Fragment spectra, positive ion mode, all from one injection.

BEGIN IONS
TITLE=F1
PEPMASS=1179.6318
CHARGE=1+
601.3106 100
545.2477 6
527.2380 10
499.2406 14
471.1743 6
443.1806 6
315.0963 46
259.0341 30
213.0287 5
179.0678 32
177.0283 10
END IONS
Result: C56H102NaO20P2+; most likely C28H51O10P as [2M+Na]+. No structure assigned. This ion alone may not settle the call. Confidence 0.80. Eluted at 485 s.
Fragment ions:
177.0283 C4H11NaO4P+
179.0678 C8H12NaO3+
213.0287 C7H11NaO4P+
259.0341 C8H13NaO6P+
315.0963 C12H21NaO6P+

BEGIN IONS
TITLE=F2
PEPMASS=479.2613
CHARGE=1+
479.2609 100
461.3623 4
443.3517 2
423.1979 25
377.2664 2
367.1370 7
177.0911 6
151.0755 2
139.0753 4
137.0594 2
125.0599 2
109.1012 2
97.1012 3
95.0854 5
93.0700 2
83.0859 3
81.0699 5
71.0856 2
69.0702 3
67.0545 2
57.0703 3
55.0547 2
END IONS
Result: Tentative composition C24H40NaO8+. Confidence 0.80. Eluted at 487 s.
Fragment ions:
55.0547 C4H7+
57.0703 C4H9+
67.0545 C5H7+
69.0702 C5H9+
71.0856 C5H11+
81.0699 C6H9+
83.0859 C6H11+
93.0700 C7H9+
95.0854 C7H11+
97.1012 C7H13+
109.1012 C8H13+
125.0599 C7H9O2+
137.0594 C8H9O2+
139.0753 C8H11O2+
151.0755 C9H11O2+
177.0911 C11H13O2+
367.1370 C16H24NaO8+
377.2664 C21H38NaO4+
423.1979 C20H32NaO8+ (C4H8 lost)
479.2609 precursor

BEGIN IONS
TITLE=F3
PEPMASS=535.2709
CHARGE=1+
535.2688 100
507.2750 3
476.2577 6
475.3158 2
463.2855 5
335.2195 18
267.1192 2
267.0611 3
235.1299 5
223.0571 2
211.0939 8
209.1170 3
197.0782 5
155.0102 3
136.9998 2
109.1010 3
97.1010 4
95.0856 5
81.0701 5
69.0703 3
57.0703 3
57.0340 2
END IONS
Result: Neutral losses: CO to 507.2750. By mass alone: 109.1010 C8H13+, 97.1010 C7H13+, 95.0856 C7H11+, 81.0701 C6H9+, 69.0703 C5H9+, 57.0703 C4H9+. Eluted at 497 s.

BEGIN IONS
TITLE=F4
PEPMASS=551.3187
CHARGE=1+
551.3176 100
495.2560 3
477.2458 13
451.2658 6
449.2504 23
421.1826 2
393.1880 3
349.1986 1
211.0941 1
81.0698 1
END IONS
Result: C28H48NaO9+; most likely C28H48O9 as [M+Na]+. No structure assigned. This ion alone may not settle the call. Confidence 0.82. Eluted at 495 s.
Fragment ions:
81.0698 C6H9+
211.0941 C9H16NaO4+
349.1986 C18H30NaO5+
393.1880 C19H30NaO7+
421.1826 C20H30NaO8+
449.2504 C23H38NaO7+
451.2658 C23H40NaO7+
477.2458 C24H38NaO8+ (C4H10O lost)
495.2560 C24H40NaO9+ (C4H8 lost)
551.3176 precursor

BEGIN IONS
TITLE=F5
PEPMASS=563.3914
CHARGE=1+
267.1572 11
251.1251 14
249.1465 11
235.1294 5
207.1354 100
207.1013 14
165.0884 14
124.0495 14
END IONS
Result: Tentative formulas, best first: C31H56NaO7+ (score 0.22, explains 82%). Eluted at 501 s.

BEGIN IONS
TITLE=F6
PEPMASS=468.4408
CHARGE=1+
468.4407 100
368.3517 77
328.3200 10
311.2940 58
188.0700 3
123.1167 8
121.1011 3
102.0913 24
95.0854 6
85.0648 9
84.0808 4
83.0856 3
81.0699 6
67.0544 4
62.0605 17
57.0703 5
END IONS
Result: Likely CCCCCCCCCCCCCCCCCC(=O)OCCN1C(C)(C)CC(O)CC1(C)C or a close isomer (C29H57NO3, [M+H]+). Confidence 0.71. Eluted at 486 s.
Chance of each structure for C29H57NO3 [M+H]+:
CCCCCCCCCCCCCCCCCC(=O)OCCN1C(C)(C)CC(O)CC1(C)C (0.71)
something else (0.29)
Fragment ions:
57.0703 C4H9+
62.0605 C2H8NO+
67.0544 C5H7+
81.0699 C6H9+
83.0856 C6H11+
84.0808 C5H10N+
85.0648 C5H9O+
95.0854 C7H11+
102.0913 C5H12NO+
123.1167 C9H15+
311.2940 C20H39O2+
328.3200 C20H42NO2+
368.3517 C23H46NO2+
468.4407 precursor

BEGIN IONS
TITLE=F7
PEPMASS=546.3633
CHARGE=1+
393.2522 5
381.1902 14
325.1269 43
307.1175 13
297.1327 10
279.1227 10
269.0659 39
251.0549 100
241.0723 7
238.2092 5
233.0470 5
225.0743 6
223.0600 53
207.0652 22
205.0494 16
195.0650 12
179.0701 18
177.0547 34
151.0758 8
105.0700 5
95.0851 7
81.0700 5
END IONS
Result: C28H52NO9+; most likely C28H48O9 as [M+NH4]+. No structure assigned. Confidence 0.86. Eluted at 496 s.
Fragment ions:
81.0700 C6H9+
95.0851 C7H11+
105.0700 C8H9+
151.0758 C9H11O2+
177.0547 C10H9O3+
179.0701 C10H11O3+
195.0650 C10H11O4+
205.0494 C11H9O4+
207.0652 C11H11O4+
223.0600 C11H11O5+
251.0549 C12H11O6+
269.0659 C12H13O7+
279.1227 C15H19O5+
297.1327 C15H21O6+

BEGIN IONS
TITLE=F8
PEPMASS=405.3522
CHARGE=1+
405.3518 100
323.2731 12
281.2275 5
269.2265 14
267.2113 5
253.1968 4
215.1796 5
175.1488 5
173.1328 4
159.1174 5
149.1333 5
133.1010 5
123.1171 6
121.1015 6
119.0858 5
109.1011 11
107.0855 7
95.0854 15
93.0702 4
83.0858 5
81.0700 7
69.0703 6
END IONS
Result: Ion formula C30H45+; adduct and structure open. This scan alone may not settle the call. Confidence 0.95. Eluted at 496 s.
Fragment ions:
69.0703 C5H9+
81.0700 C6H9+
83.0858 C6H11+
93.0702 C7H9+
95.0854 C7H11+
107.0855 C8H11+
109.1011 C8H13+
119.0858 C9H11+
123.1171 C9H15+
133.1010 C10H13+
149.1333 C11H17+
159.1174 C12H15+
173.1328 C13H17+
175.1488 C13H19+
215.1796 C16H23+
267.2113 C20H27+
269.2265 C20H29+
323.2731 C24H35+ (C6H10 lost)
405.3518 precursor

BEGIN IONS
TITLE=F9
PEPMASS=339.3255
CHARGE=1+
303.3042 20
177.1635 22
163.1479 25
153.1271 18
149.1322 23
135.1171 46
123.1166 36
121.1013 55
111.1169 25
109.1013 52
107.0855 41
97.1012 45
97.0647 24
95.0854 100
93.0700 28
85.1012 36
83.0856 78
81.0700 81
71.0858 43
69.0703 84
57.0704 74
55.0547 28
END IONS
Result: [M+H-H2O]+ of C22H44O3; a weak lead is 8-hydroxydocosanoic acid, CCCCCCCCCCCCCCC(O)CCCCCCC(=O)O or something close to it. Confidence 0.51. Eluted at 495 s.
Fragment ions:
55.0547 C4H7+
57.0704 C4H9+
69.0703 C5H9+
71.0858 C5H11+
81.0700 C6H9+
83.0856 C6H11+
85.1012 C6H13+
93.0700 C7H9+
95.0854 C7H11+
97.0647 C6H9O+
97.1012 C7H13+
107.0855 C8H11+
109.1013 C8H13+
111.1169 C8H15+
123.1166 C9H15+
135.1171 C10H15+
149.1322 C11H17+
153.1271 C10H17O+
163.1479 C12H19+
177.1635 C13H21+
303.3042 C22H39+ (2 H2O lost)

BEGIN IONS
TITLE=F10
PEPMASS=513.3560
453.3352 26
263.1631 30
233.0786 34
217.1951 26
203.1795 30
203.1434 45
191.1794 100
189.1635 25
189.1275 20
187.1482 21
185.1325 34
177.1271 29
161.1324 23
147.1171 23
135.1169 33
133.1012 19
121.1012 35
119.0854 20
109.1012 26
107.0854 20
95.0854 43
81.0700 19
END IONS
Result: C30H50NaO5+; most likely C30H50O5 as [M+Na]+. No structure assigned. This scan alone may not settle the call. Confidence 0.80. Eluted at 496 s.
Fragment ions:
81.0700 C6H9+
95.0854 C7H11+
107.0854 C8H11+
109.1012 C8H13+
119.0854 C9H11+
133.1012 C10H13+
135.1169 C10H15+
147.1171 C11H15+
161.1324 C12H17+
177.1271 C12H17O+
185.1325 C14H17+
187.1482 C14H19+
189.1275 C13H17O+
189.1635 C14H21+
191.1794 C14H23+
203.1434 C14H19O+
203.1795 C15H23+
217.1951 C16H25+
233.0786 C11H14NaO4+
263.1631 C16H23O3+
453.3352 C30H45O3+ (H5NaO2 lost)

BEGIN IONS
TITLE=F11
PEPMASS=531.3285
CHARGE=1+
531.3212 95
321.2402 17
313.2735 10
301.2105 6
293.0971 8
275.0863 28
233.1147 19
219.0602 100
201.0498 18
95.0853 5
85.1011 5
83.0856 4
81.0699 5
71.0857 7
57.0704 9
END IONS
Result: By mass alone: 95.0853 C7H11+, 85.1011 C6H13+, 81.0699 C6H9+, 71.0857 C5H11+, 57.0704 C4H9+. Eluted at 498 s.

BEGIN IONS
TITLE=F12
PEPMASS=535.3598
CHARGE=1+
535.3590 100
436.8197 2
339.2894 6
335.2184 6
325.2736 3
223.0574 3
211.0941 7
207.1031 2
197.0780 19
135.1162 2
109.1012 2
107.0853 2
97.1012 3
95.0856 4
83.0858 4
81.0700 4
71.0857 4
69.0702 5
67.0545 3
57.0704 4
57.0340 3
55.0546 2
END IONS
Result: Tentative composition C29H52NaO7+. This scan alone may not settle the call. Confidence 0.68. Eluted at 499 s.
Fragment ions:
55.0546 C4H7+
57.0340 C3H5O+
57.0704 C4H9+
67.0545 C5H7+
69.0702 C5H9+
71.0857 C5H11+
81.0700 C6H9+
83.0858 C6H11+
95.0856 C7H11+
97.1012 C7H13+
107.0853 C8H11+
109.1012 C8H13+
135.1162 C10H15+
197.0780 C8H14NaO4+
211.0941 C9H16NaO4+
223.0574 C9H12NaO5+
325.2736 C20H37O3+
335.2184 C18H32NaO4+
339.2894 C21H39O3+
535.3590 precursor

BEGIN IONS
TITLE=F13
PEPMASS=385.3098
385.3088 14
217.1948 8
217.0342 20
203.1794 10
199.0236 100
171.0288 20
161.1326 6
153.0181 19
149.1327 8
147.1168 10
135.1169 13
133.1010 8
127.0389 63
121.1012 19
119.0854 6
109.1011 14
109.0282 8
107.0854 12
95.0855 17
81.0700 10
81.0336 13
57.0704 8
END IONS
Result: Ion formula C26H41O2+; adduct and structure open. This scan alone may not settle the call. Some main peaks are unassigned, so the spectrum may be mixed. Eluted at 484 s.

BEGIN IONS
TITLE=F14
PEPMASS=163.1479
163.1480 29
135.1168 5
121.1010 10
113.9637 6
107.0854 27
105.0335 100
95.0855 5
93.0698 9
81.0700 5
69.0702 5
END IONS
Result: Tentative composition C12H19+. Some main peaks are unassigned, so the spectrum may be mixed. Eluted at 488 s.

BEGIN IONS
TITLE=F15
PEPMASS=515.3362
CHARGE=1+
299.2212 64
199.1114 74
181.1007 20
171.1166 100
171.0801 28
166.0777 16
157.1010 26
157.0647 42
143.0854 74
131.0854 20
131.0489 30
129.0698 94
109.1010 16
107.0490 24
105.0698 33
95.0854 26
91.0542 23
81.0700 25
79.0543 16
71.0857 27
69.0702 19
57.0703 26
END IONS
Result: Ion formula C31H47O6+; adduct and structure open. This scan alone may not settle the call. Confidence 0.97. Eluted at 493 s.
Fragment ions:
57.0703 C4H9+
69.0702 C5H9+
71.0857 C5H11+
79.0543 C6H7+
81.0700 C6H9+
91.0542 C7H7+
95.0854 C7H11+
105.0698 C8H9+
107.0490 C7H7O+
109.1010 C8H13+
129.0698 C10H9+
131.0489 C9H7O+
131.0854 C10H11+
143.0854 C11H11+
157.0647 C11H9O+
157.1010 C12H13+
166.0777 C13H10+•
171.0801 C12H11O+
171.1166 C13H15+
181.1007 C14H13+
199.1114 C14H15O+
299.2212 C17H31O4+

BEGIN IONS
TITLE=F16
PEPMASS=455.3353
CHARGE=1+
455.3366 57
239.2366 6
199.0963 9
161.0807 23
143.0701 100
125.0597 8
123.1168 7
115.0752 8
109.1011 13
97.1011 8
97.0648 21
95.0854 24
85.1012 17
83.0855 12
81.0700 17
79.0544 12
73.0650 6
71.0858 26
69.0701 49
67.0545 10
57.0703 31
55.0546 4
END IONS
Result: Tentative composition C24H48NaO6+. This ion alone may not settle the call. Confidence 0.74. Eluted at 491 s.
Fragment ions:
55.0546 C4H7+
57.0703 C4H9+
67.0545 C5H7+
69.0701 C5H9+
71.0858 C5H11+
73.0650 C4H9O+
79.0544 C6H7+
81.0700 C6H9+
83.0855 C6H11+
85.1012 C6H13+
95.0854 C7H11+
97.0648 C6H9O+
97.1011 C7H13+
109.1011 C8H13+
115.0752 C6H11O2+
123.1168 C9H15+
125.0597 C7H9O2+
143.0701 C7H11O3+
161.0807 C7H13O4+
199.0963 C10H15O4+
239.2366 C16H31O+
455.3366 precursor

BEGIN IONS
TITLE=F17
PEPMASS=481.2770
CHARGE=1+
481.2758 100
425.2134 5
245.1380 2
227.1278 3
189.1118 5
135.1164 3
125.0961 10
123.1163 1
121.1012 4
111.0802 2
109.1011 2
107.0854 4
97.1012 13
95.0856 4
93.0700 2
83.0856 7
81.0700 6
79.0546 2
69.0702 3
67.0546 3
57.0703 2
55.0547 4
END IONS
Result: C24H42NaO8+; most likely C24H42O8 as [M+Na]+. No structure assigned. This ion alone may not settle the call. Confidence 0.90. Eluted at 484 s.
Fragment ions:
55.0547 C4H7+
57.0703 C4H9+
67.0546 C5H7+
69.0702 C5H9+
79.0546 C6H7+
81.0700 C6H9+
83.0856 C6H11+
93.0700 C7H9+
95.0856 C7H11+
97.1012 C7H13+
107.0854 C8H11+
109.1011 C8H13+
111.0802 C7H11O+
123.1163 C9H15+
125.0961 C8H13O+
135.1164 C10H15+
189.1118 C9H17O4+
227.1278 C12H19O4+
245.1380 C12H21O5+
425.2134 C20H34NaO8+ (C4H8 lost)
481.2758 precursor

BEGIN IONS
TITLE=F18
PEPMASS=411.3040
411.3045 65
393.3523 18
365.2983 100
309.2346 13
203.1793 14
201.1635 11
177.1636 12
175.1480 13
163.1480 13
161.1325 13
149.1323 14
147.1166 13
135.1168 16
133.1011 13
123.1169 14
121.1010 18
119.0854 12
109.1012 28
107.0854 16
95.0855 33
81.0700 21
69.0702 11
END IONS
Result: Neutral losses: CH2O2 to 365.2983. By mass alone: 163.1480 C12H19+, 161.1325 C12H17+, 149.1323 C11H17+, 147.1166 C11H15+, 135.1168 C10H15+, 133.1011 C10H13+, 123.1169 C9H15+, 119.0854 C9H11+, 109.1012 C8H13+, 107.0854 C8H11+, 95.0855 C7H11+, 81.0700 C6H9+, 69.0702 C5H9+. Tentative formulas, best first: C23H43N2O2S+ (score 0.10, explains 91%). Eluted at 494 s.

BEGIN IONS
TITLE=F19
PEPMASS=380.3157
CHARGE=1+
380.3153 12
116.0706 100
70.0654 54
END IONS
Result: A weak lead: FA 18:2 amide of valine, C23H41NO3, [M+H]+. Confidence 0.59. Eluted at 487 s.
Fragment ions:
70.0654 C4H8N+
116.0706 C5H10NO2+
380.3153 precursor

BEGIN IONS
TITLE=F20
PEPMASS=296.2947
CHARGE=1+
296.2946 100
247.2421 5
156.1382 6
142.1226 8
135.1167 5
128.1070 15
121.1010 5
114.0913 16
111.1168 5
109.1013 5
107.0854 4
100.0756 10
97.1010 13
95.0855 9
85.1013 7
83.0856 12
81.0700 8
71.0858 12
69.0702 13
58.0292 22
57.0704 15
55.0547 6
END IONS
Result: A weak lead: FA 18:1 amide of methylamine, C19H37NO, [M+H]+. Confidence 0.56. Eluted at 487 s.
Fragment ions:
55.0547 C4H7+
57.0704 C4H9+
58.0292 C2H4NO+
69.0702 C5H9+
71.0858 C5H11+
81.0700 C6H9+
83.0856 C6H11+
85.1013 C6H13+
95.0855 C7H11+
97.1010 C7H13+
100.0756 C5H10NO+
107.0854 C8H11+
109.1013 C8H13+
111.1168 C8H15+
114.0913 C6H12NO+
128.1070 C7H14NO+
135.1167 C10H15+
142.1226 C8H16NO+
156.1382 C9H18NO+
247.2421 C18H31+ (CH7NO lost)
296.2946 precursor

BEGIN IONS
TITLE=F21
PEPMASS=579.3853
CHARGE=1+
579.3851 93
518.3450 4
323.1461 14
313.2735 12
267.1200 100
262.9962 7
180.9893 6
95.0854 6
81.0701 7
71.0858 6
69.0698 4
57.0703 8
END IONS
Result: Tentative composition C31H56NaO8+. Eluted at 501 s.
Fragment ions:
57.0703 C4H9+
69.0698 C5H9+
71.0858 C5H11+
81.0701 C6H9+
95.0854 C7H11+
267.1200 C12H20NaO5+
313.2735 C19H37O3+
323.1461 C15H24NaO6+
579.3851 precursor

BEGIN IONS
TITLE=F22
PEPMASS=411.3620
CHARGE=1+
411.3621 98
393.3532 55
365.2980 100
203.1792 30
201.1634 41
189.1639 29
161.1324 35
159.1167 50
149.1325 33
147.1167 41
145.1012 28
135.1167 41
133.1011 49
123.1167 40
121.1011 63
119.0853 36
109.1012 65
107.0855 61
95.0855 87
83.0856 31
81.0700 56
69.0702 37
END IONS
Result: Ion formula C29H47O+; adduct and structure open. Confidence 1.00. Eluted at 495 s.
Fragment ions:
69.0702 C5H9+
81.0700 C6H9+
83.0856 C6H11+
95.0855 C7H11+
107.0855 C8H11+
109.1012 C8H13+
119.0853 C9H11+
123.1167 C9H15+
133.1011 C10H13+
135.1167 C10H15+
145.1012 C11H13+
147.1167 C11H15+
149.1325 C11H17+
159.1167 C12H15+
161.1324 C12H17+
189.1639 C14H21+
201.1634 C15H21+
203.1792 C15H23+
411.3621 precursor

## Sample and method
Source given for the study: environmental samples
Mass spectrometer: Q Exactive
Method: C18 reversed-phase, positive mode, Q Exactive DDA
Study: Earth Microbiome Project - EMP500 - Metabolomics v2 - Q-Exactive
